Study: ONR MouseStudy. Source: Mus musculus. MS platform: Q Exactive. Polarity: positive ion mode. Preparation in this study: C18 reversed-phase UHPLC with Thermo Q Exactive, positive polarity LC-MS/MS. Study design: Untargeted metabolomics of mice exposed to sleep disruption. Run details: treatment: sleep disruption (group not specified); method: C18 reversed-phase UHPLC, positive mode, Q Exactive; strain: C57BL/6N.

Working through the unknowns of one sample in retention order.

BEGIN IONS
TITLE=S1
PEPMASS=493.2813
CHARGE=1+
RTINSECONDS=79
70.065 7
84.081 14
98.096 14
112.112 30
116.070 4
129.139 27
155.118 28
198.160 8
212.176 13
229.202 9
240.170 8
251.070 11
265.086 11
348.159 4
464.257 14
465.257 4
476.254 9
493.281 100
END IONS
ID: [M+H]+ of C28H36N4O4; a weak lead is O=C1C2c3cc(ccc3OC2c2ccc(O)cc2)C2CC(O)=NCCCN1CCCCNCCCN2 or something close to it. Likely class: 2-arylbenzofuran flavonoids. Estimated probability 0.52.
Ranked candidates for C28H36N4O4 [M+H]+: 0.36 O=C1C2c3cc(ccc3OC2c2ccc(O)cc2)C2CC(O)=NCCCN1CCCCNCCCN2 | 0.12 O=C1CC2NCCCNCCCCN(CCCN1)C(=O)C1c3c(cccc32)OC1c1ccc(O)cc1 | 0.09 O=C1CC2NCCCNCCCCN(CCCN1)C(=O)C=Cc1ccc(O)c(c1)Oc1ccc2cc1 | 0.06 O=C1CC2NCCCCNCCCN(CCCN1)C(=O)C1c3cc2ccc3OC1c1ccc(O)cc1 | 0.37 other
Peaks: 493.281 = C28H37N4O4+ precursor | 476.254 = C28H34N3O4+ loss of NH3 | 464.257 = C27H34N3O4+ loss of CH3N | 348.159 = C22H22NO3+ loss of C6H15N3O | 265.086 = C17H13O3+ | 251.070 = C16H11O3+ | 240.170 = C12H22N3O2+ | 229.202 = C11H25N4O+ | 212.176 = C11H22N3O+ | 198.160 = C10H20N3O+ | 155.118 = C8H15N2O+ | 129.139 = C7H17N2+ | 116.070 = C5H10NO2+ | 112.112 = C7H14N+ | 98.096 = C6H12N+ | 84.081 = C5H10N+ | 70.065 = C4H8N+

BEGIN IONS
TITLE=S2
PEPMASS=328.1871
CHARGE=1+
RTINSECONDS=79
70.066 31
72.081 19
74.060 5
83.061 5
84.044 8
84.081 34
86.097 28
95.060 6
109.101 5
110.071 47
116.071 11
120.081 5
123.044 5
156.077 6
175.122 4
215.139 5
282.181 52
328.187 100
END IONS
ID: C15H26N3O5+; most likely C15H25N3O5 as [M+H]+. No structure assigned. Likely class: Carboxylic acids and derivatives. Estimated probability 0.88.
Ranked candidates for C15H25N3O5 [M+H]+: 0.11 O=C(CCCCCCC(O)CO)NC(Cc1cnc[nH]1)C(=O)O (in silico) | 0.89 other
Peaks: 328.187 = C15H26N3O5+ precursor | 282.181 = C14H24N3O3+ loss of CH2O2 | 215.139 = C10H19N2O3+ loss of C5H7NO2 | 175.122 = C11H15N2+ loss of C4H11NO5 | 156.077 = C6H10N3O2+ loss of C9H16O3 | 123.044 = C7H7O2+ | 120.081 = C8H10N+ | 116.071 = C5H10NO2+ | 110.071 = C5H8N3+ | 109.101 = C8H13+ | 95.060 = C5H7N2+ | 86.097 = C5H12N+ | 84.081 = C5H10N+ | 84.044 = C4H6NO+ | 83.061 = C4H7N2+ | 74.060 = C3H8NO+ | 72.081 = C4H10N+ | 70.066 = C4H8N+

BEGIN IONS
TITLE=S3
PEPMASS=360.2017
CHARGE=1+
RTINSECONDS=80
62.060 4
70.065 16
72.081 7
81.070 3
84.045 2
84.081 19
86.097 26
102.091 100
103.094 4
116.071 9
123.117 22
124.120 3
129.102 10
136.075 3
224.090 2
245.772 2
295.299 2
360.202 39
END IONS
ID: C17H30NO7+; most likely C17H29NO7 as [M+H]+. No structure assigned. Estimated probability 0.87.
Ranked candidates for C17H29NO7 [M+H]+: 0.13 CC1(C)CC(OC(=O)CC(CC(=O)O)C(=O)O)CC(C)(C)N1CCO (in silico) | 0.87 other
Peaks: 360.202 = C17H30NO7+ precursor | 123.117 = C9H15+ | 116.071 = C5H10NO2+ | 102.091 = C5H12NO+ | 86.097 = C5H12N+ | 84.081 = C5H10N+ | 72.081 = C4H10N+ | 70.065 = C4H8N+

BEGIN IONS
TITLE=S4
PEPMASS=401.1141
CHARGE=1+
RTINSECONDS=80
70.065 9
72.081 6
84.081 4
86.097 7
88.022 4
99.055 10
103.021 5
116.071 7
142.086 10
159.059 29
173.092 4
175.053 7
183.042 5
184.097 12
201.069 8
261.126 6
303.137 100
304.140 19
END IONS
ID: Tentatively S-acetylphosphopantotheine, CC(=O)SCCNC(=O)CCNC(=O)C(O)C(C)(C)COP(=O)(O)O (C13H25N2O8PS, [M+H]+). Likely class: Carboxylic acids and derivatives. Estimated probability 0.68.
Ranked candidates for C13H25N2O8PS [M+H]+: 0.68 S-acetylphosphopantotheine, CC(=O)SCCNC(=O)CCNC(=O)C(O)C(C)(C)COP(=O)(O)O | 0.32 other
Peaks: 303.137 = C13H23N2O4S+ loss of H3PO4 | 184.097 = C9H14NO3+ | 175.053 = C6H11N2O2S+ | 159.059 = C6H11N2OS+ | 142.086 = C7H12NO2+ | 116.071 = C5H10NO2+ | 103.021 = C4H7OS+ | 99.055 = C4H7N2O+ | 88.022 = C3H6NS+ | 86.097 = C5H12N+ | 72.081 = C4H10N+ | 70.065 = C4H8N+

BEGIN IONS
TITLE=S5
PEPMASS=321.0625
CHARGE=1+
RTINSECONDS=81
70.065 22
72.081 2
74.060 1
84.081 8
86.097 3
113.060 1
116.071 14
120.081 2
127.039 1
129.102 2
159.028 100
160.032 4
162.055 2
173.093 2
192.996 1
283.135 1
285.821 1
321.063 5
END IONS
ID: [M+Na]+ of C11H14N4O4S; a weak lead is 5'-Methylthioinosine, CSCC1OC(n2cnc3c(=O)[nH]cnc32)C(O)C1O or something close to it. Estimated probability 0.56.
Ranked candidates for C11H14N4O4S [M+Na]+: 0.24 5'-Methylthioinosine, CSCC1OC(n2cnc3c(=O)[nH]cnc32)C(O)C1O | 0.06 CC1(n2cnc3c(=O)[nH]cnc32)OC(CO)C(O)C1S | 0.70 other
Peaks: 321.063 = C11H14N4NaO4S+ precursor | 159.028 = C5H4N4NaO+ loss of C6H10O3S | 116.071 = C5H10NO2+ | 84.081 = C5H10N+ | 70.065 = C4H8N+

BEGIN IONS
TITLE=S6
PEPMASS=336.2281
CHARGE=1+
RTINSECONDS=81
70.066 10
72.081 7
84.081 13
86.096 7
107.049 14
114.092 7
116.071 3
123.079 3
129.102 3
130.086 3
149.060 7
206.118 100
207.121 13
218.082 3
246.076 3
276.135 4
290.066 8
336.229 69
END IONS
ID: Best ion formula, uncertain: C18H30N3O3+. Estimated probability 0.57.
Ranked candidates for C18H29N3O3 [M+H]+: 0.17 CC(=O)NCCCCNCCCNC(=O)CCc1ccc(O)cc1 (in silico) | 0.83 other
Peaks: 336.229 = C18H30N3O3+ precursor | 206.118 = C12H16NO2+ loss of C6H14N2O | 149.060 = C9H9O2+ loss of C9H21N3O | 114.092 = C6H12NO+ | 107.049 = C7H7O+ | 86.096 = C5H12N+ | 84.081 = C5H10N+ | 72.081 = C4H10N+ | 70.066 = C4H8N+

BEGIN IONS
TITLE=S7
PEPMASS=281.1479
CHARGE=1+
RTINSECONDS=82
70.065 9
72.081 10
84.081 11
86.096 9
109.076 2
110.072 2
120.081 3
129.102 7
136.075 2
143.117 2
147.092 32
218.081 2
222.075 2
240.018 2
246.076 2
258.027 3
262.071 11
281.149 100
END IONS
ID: C14H21N2O4+; most likely C14H20N2O4 as [M+H]+. No structure assigned. Estimated probability 0.75.
Peaks: 281.149 = C14H21N2O4+ precursor | 222.075 = C11H12NO4+ loss of C3H9N | 218.081 = C12H12NO3+ loss of C2H9NO | 147.092 = C9H11N2+ loss of C5H10O4 | 143.117 = C7H15N2O+ loss of C7H6O3 | 136.075 = C8H10NO+ loss of C6H11NO3 | 129.102 = C6H13N2O+ loss of C8H8O3 | 120.081 = C8H10N+ loss of C6H11NO4 | 109.076 = C6H9N2+ loss of C8H12O4 | 86.096 = C5H12N+ loss of C9H9NO4 | 84.081 = C5H10N+ loss of C9H11NO4 | 72.081 = C4H10N+ | 70.065 = C4H8N+

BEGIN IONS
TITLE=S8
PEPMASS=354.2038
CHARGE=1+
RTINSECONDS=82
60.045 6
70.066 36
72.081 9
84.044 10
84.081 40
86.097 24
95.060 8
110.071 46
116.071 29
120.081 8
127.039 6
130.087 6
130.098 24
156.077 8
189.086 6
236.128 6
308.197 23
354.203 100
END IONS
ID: C17H28N3O5+; most likely C17H27N3O5 as [M+H]+. No structure assigned. Estimated probability 0.72.
Peaks: 354.203 = C17H28N3O5+ precursor | 308.197 = C16H26N3O3+ loss of CH2O2 | 236.128 = C13H18NO3+ loss of C4H10N2O2 | 189.086 = C7H13N2O4+ loss of C10H15NO | 156.077 = C6H10N3O2+ loss of C11H18O3 | 130.098 = C5H12N3O+ | 130.087 = C6H12NO2+ | 127.039 = C6H7O3+ | 120.081 = C8H10N+ | 116.071 = C5H10NO2+ | 110.071 = C5H8N3+ | 95.060 = C5H7N2+ | 86.097 = C5H12N+ | 84.081 = C5H10N+ | 84.044 = C4H6NO+ | 72.081 = C4H10N+ | 70.066 = C4H8N+ | 60.045 = C2H6NO+

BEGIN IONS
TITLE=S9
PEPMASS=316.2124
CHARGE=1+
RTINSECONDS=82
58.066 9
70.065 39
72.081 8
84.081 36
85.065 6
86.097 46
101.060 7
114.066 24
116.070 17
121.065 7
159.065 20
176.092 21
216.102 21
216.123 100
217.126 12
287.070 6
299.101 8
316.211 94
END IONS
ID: Best ion formula, uncertain: C16H30NO5+. This scan alone may not settle the call. Estimated probability 0.58.
Ranked candidates for C16H29NO5 [M+H]+: 0.20 COC(=O)CCC(=O)OCCN1C(C)(C)CC(O)CC1(C)C | 0.14 C=C(CC(=O)OC)OOCCN1C(C)(C)CC(O)CC1(C)C | 0.04 COC(=O)CCC(=O)OCCN1C(C)(C)CCC(O)C1(C)C | 0.62 other
Peaks: 316.211 = C16H30NO5+ precursor | 216.123 = C10H18NO4+ loss of C6H12O | 176.092 = C7H14NO4+ loss of C9H16O | 159.065 = C7H11O4+ loss of C9H19NO | 121.065 = C8H9O+ loss of C8H21NO4 | 116.070 = C5H10NO2+ | 101.060 = C5H9O2+ | 86.097 = C5H12N+ | 85.065 = C5H9O+ | 84.081 = C5H10N+ | 72.081 = C4H10N+ | 70.065 = C4H8N+ | 58.066 = C3H8N+

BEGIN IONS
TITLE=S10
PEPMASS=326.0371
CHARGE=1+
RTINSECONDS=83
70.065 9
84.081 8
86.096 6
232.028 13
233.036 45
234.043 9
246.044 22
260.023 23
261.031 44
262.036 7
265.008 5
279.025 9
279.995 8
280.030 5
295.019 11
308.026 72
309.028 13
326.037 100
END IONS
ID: [M+H]+ of C11H11N5O3S2, probably Urothion, CSc1c(C(O)CO)sc2nc3nc(N)[nH]c(=O)c3nc12. Likely class: Pteridines and derivatives. Estimated probability 0.77.
Ranked candidates for C11H11N5O3S2 [M+H]+: 0.77 Urothion, CSc1c(C(O)CO)sc2nc3nc(N)[nH]c(=O)c3nc12 | 0.23 other
Peaks: 326.037 = C11H12N5O3S2+ precursor | 308.026 = C11H10N5O2S2+ loss of H2O | 280.030 = C10H10N5OS2+ loss of CH2O2 | 279.995 = C9H6N5O2S2+ loss of C2H6O | 260.023 = C10H6N5O2S+ loss of CH6OS | 246.044 = C10H8N5OS+ loss of CH4O2S | 234.043 = C9H8N5OS+ loss of C2H4O2S | 232.028 = C9H6N5OS+ loss of C2H6O2S | 70.065 = C4H8N+

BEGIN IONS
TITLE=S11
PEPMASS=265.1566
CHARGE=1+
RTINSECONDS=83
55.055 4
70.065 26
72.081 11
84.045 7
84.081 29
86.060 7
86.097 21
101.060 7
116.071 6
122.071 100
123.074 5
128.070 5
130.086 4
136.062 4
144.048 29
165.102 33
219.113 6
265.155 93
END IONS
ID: Best ion formula, uncertain: C14H21N2O3+. This scan alone may not settle the call.

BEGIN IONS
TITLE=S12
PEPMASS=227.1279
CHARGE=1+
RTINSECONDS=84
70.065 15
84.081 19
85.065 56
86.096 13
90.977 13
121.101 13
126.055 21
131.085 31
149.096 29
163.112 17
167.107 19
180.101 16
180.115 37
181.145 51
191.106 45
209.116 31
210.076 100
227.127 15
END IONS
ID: Neutral losses: H2O to 209.116, 2 H2O to 191.106, C2H4O2 to 167.107, CH2O2 + H2O to 163.112. Low-mass fragments fit 86.096 C5H12N+, 84.081 C5H10N+, 70.065 C4H8N+. Commonly read as 84.081 (lysine or pipecolate immonium), though other structures fit.

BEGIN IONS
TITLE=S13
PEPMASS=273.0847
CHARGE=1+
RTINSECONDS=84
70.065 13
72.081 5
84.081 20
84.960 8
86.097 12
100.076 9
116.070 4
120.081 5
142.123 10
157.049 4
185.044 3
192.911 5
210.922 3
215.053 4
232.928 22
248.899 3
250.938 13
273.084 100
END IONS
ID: Ion formula C12H14N2NaO4+; adduct and structure open. This ion alone may not settle the call.

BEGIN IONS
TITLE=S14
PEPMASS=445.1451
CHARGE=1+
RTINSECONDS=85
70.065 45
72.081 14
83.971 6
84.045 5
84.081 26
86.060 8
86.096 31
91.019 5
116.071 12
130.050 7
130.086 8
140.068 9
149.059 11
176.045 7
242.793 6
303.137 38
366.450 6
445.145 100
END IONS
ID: Low-mass fragments fit 130.050 C5H8NO3+, 116.071 C5H10NO2+, 86.096 C5H12N+, 86.060 C4H8NO+, 84.081 C5H10N+, 84.045 C4H6NO+, 72.081 C4H10N+, 70.065 C4H8N+. Commonly read as 86.096 (leucine or isoleucine immonium), 84.081 (lysine or pipecolate immonium), 70.065 (proline immonium), though other structures fit. Ranked ion formulas (unconfirmed): C22H26ClN4O2S+ (score 0.10, explains 88%).

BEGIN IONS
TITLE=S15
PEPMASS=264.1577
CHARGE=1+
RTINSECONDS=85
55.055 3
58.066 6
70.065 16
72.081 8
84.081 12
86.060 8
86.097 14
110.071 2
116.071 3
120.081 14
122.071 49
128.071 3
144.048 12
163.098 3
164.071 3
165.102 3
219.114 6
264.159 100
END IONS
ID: Best ion formula, uncertain: C15H22NO3+. This scan alone may not settle the call. Estimated probability 0.73.
Peaks: 264.159 = C15H22NO3+ precursor | 164.071 = C9H10NO2+ loss of C6H12O | 128.071 = C6H10NO2+ loss of C9H12O | 120.081 = C8H10N+ loss of C7H12O3 | 116.071 = C5H10NO2+ loss of C10H12O | 86.097 = C5H12N+ loss of C10H10O3 | 86.060 = C4H8NO+ loss of C11H14O2 | 84.081 = C5H10N+ loss of C10H12O3 | 72.081 = C4H10N+ loss of C11H12O3 | 70.065 = C4H8N+ loss of C11H14O3 | 58.066 = C3H8N+ | 55.055 = C4H7+
